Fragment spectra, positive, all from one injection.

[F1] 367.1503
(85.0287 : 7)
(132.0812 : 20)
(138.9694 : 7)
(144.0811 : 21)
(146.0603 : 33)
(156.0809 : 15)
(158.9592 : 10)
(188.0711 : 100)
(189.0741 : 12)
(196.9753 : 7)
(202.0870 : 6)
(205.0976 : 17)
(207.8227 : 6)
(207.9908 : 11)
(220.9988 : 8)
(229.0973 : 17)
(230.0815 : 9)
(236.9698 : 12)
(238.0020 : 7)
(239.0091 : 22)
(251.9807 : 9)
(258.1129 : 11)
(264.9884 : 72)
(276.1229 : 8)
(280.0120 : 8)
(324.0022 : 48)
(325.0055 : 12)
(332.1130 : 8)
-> Tentatively Tryptophan 2-C-mannoside, NC(Cc1c(C2OC(CO)C(O)C(O)C2O)[nH]c2ccccc12)C(=O)O (C17H22N2O7, [M+H]+). Retention 1.3 min.
Candidates for C17H22N2O7 [M+H]+, with the chance of each: Tryptophan 2-C-mannoside, NC(Cc1c(C2OC(CO)C(O)C(O)C2O)[nH]c2ccccc12)C(=O)O: 0.53; 1-beta-D-Glucopyranosyl-L-tryptophan, NC(Cc1cn(C2OC(CO)C(O)C(O)C2O)c2ccccc12)C(=O)O: 0.17; none of these: 0.30

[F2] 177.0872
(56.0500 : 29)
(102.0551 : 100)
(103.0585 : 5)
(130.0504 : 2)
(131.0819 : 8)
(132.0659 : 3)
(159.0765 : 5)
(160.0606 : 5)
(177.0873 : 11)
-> Likely Ethylenediaminediacetic acid, O=C(O)CNCCNCC(=O)O (C6H12N2O4, [M+H]+). Likely class: Carboxylic acids and derivatives. Retention 1.2 min.
Candidates for C6H12N2O4 [M+H]+, with the chance of each: Ethylenediaminediacetic acid, O=C(O)CNCCNCC(=O)O: 0.72; 2-[2-aminoethyl(carboxymethyl)amino]acetic acid, NCCN(CC(=O)O)CC(=O)O: 0.11; none of these: 0.17

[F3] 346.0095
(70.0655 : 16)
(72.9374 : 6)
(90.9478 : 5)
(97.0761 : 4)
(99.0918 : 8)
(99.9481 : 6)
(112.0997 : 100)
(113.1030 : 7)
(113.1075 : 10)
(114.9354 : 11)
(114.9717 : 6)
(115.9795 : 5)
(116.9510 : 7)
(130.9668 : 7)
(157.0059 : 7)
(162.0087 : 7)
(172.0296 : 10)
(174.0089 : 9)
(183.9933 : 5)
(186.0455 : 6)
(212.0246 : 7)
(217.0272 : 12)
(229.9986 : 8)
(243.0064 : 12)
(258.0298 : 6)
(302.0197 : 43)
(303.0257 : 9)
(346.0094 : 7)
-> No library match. No formula scored well. Losses from the precursor: CO2 to 302.0197. By mass alone: 113.1075 C6H13N2+, 99.0918 C5H11N2+, 70.0655 C4H8N+. Often a marker: 70.0655 (proline immonium); isomers are possible. Retention 1.3 min.

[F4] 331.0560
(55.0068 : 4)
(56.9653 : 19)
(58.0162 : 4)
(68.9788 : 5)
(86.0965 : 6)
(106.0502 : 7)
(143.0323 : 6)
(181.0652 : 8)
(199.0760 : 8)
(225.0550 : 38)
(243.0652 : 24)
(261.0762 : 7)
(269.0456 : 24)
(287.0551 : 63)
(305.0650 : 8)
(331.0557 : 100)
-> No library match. Candidate ion formulas, none certain: C15H11N2O7+ (score 0.64, explains 64%). If right, neutral C15H10N2O7, [M+H]+. By mass alone: 106.0502 C3H8NO3+. Retention 1.4 min.

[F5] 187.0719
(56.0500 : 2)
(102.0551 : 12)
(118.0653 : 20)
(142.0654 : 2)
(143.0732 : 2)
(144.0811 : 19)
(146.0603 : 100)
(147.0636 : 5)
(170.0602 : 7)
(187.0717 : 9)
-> Best ion formula, uncertain: C7H11N2O4+. Possibly formed in the source. Some main peaks are unassigned, so the spectrum may be mixed. Retention 1.0 min.

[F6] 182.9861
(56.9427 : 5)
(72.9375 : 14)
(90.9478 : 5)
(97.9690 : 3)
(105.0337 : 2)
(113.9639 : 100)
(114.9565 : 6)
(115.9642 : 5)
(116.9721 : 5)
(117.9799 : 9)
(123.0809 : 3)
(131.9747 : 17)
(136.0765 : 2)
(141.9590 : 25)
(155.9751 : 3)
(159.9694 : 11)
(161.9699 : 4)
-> Reads as inorganic or metal-containing ion. Retention 1.3 min.

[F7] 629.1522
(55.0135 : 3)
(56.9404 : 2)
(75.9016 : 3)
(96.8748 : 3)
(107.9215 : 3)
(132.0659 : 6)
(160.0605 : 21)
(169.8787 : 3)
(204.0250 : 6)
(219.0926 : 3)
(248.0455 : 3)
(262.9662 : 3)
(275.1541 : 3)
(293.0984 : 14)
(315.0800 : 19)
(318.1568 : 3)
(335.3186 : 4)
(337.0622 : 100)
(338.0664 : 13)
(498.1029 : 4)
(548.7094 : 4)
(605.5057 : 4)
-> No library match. No formula scored well. By mass alone: 160.0605 C6H10NO4+, 132.0659 C5H10NO3+. Retention 1.3 min.

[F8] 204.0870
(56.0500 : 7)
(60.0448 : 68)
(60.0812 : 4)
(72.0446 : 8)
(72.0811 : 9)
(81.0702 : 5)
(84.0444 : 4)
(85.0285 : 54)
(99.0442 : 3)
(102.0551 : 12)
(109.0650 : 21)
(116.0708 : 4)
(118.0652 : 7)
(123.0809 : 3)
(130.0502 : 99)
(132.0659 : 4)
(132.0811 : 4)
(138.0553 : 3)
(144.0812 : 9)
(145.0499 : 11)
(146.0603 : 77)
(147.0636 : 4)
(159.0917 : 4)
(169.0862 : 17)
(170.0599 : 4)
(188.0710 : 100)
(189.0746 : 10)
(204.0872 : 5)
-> Best ion formula, uncertain: C8H14NO5+. Another ion of the same compound would help confirm this. Retention 1.3 min.

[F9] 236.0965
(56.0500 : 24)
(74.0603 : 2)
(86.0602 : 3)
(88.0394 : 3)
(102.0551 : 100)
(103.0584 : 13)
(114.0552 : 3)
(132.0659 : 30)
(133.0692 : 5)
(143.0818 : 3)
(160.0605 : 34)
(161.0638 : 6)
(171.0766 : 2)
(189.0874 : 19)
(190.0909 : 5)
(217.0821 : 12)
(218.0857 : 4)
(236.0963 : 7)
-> Tentatively Ethylenediaminetriacetic acid, O=C(O)CNCCN(CC(=O)O)CC(=O)O (C8H14N2O6, [M+H]+). Likely class: Carboxylic acids and derivatives. What was isolated is the M+1 isotope of that ion. Retention 0.9 min.

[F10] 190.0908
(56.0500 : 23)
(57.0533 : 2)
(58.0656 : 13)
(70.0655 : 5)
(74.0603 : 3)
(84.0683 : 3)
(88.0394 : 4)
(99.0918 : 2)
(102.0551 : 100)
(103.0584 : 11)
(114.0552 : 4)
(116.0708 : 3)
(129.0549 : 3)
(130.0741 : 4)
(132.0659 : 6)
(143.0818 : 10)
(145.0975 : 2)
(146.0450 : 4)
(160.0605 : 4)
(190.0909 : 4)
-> C7H13N2O4+; most likely C7H12N2O4 as [M+H]+. No structure assigned. Likely class: Carboxylic acids and derivatives. What was isolated is the M+1 isotope of that ion. Retention 1.1 min.

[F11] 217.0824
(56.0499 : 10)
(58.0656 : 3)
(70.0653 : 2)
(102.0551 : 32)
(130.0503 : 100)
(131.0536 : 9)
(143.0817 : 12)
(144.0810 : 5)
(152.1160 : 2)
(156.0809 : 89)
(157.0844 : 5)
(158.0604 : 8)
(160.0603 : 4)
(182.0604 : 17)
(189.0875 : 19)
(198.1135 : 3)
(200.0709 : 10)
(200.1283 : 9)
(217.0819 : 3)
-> C8H13N2O5+; most likely C8H12N2O5 as [M+H]+. No structure assigned. Likely class: Carboxylic acids and derivatives. A better scan would help confirm this. Retention 1.1 min.
Candidates, with the chance of each: 2-[4-(carboxymethyl)-3-oxopiperazin-1-yl]acetic acid, O=C(O)CN1CCN(CC(=O)O)C(=O)C1 as [M+H]+: 0.26; Ethylenediaminetriacetic acid, O=C(O)CNCCN(CC(=O)O)CC(=O)O as [M+H-H2O]+: 0.17; none of these: 0.57

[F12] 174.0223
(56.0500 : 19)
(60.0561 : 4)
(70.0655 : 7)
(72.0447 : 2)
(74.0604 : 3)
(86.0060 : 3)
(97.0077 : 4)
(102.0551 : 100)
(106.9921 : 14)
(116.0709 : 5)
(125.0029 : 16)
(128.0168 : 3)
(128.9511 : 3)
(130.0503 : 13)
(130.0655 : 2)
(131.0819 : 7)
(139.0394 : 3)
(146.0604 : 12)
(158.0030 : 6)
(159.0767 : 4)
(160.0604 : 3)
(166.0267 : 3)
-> Ion formula C6H8NO3S+; adduct and structure open. A better scan would help confirm this. Retention 1.3 min.
Candidates for C6H7NO3S [M+H]+, with the chance of each: CC(=O)C1=NC(C(=O)O)CS1 (in silico): 0.13; 7-oxo-4-thia-1-azabicyclo[3.2.0]heptane-2-carboxylic acid, O=C(O)C1CSC2CC(=O)N21: 0.09; 7-oxo-4-thia-1-azabicyclo[3.2.0]heptane-3-carboxylic acid, O=C(O)C1CN2C(=O)CC2S1: 0.04; none of these: 0.74

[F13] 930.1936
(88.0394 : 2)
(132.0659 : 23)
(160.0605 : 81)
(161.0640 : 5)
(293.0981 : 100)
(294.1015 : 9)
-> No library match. No formula scored well. By mass alone: 160.0605 C6H10NO4+, 132.0659 C5H10NO3+. Retention 1.1 min.

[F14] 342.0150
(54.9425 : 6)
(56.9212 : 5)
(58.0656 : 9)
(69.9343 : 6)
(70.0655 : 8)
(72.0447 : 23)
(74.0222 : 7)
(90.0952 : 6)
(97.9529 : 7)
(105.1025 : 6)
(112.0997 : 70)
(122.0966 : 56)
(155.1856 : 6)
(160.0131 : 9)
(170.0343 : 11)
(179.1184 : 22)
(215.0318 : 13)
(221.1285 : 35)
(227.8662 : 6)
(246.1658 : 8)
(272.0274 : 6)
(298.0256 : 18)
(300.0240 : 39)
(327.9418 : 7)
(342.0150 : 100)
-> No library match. No formula scored well. Losses from the precursor: CO2 to 298.0256. By mass alone: 122.0966 C8H12N+, 105.1025 C4H13N2O+, 72.0447 C3H6NO+, 70.0655 C4H8N+, 58.0656 C3H8N+. Retention 1.4 min.

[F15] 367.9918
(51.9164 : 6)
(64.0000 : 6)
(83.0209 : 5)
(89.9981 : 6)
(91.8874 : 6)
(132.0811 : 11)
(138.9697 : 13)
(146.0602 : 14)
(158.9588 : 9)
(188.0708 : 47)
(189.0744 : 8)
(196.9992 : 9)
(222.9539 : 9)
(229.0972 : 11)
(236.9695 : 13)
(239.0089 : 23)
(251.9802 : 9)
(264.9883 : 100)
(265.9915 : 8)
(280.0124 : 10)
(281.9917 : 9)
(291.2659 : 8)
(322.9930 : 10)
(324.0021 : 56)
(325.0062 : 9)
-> Reads as metal adduct ion. A better scan would help confirm this. Retention 1.4 min.

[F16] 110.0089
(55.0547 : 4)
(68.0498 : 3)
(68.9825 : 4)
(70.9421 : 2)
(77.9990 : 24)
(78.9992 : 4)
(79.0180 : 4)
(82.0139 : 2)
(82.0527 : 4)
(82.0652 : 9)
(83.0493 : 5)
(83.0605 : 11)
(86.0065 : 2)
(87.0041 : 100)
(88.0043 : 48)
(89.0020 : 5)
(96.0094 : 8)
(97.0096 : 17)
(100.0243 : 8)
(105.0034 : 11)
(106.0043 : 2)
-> Reads as magnesium adduct ion (MgC3H4NO2+). A better scan would help confirm this. Retention 1.3 min.

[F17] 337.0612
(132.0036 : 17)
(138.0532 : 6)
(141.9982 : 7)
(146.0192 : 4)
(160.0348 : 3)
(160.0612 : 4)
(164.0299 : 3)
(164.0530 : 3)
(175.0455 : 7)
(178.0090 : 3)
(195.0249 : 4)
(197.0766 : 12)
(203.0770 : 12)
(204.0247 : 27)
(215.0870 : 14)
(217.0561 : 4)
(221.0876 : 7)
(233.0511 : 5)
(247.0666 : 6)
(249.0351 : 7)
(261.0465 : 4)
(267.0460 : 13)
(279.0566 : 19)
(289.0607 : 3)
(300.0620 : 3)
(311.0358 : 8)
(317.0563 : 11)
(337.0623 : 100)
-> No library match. No formula scored well. Losses from the precursor: HF to 317.0563. Retention 1.2 min.

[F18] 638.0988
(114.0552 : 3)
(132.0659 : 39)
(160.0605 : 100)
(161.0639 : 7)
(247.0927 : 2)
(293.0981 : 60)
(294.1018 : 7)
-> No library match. No formula scored well. By mass alone: 160.0605 C6H10NO4+, 132.0659 C5H10NO3+. Retention 1.0 min.

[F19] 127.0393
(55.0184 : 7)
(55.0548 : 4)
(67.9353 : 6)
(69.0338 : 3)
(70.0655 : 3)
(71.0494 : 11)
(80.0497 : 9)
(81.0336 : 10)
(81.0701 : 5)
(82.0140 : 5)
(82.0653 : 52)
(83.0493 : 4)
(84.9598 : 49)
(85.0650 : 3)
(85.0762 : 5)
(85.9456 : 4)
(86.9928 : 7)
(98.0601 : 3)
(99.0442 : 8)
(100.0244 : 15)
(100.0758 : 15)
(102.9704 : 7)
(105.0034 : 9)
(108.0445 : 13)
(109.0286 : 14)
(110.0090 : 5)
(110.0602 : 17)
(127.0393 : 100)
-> Best ion formula, uncertain: C6H7O3+. A better scan would help confirm this. Some main peaks are unassigned, so the spectrum may be mixed. Retention 1.2 min.

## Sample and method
Source: Homo sapiens
Acquired on: Q Exactive
Study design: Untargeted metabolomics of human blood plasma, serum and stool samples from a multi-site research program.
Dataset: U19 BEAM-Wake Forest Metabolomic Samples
